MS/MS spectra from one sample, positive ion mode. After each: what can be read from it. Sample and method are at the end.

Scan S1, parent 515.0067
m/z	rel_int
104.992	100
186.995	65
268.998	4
Ranked ion formulas (unconfirmed): C10H21NaO18PS+ (score 0.09, explains 95%). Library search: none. Observed at 18.8 min.

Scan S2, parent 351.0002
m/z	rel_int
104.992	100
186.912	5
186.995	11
Likely salt cluster ion: C8H12O8Na5+. Observed at 19.2 min.

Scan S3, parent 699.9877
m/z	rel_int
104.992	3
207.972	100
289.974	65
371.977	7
Reads as inorganic or metal-containing ion. Observed at 19.4 min.

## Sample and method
Sample origin: Mus musculus
Acquired on: Thermo Exactive Plus Orbitrap
Run details: time: 9 h; treatment: cystine starvation plus LPS; method: HILIC, positive mode; material: bone marrow-derived macrophages; genotype: wild type; chromatography: HILIC; XBridge BEH Amide (150 x 2.1mm, 2.5um)
Study: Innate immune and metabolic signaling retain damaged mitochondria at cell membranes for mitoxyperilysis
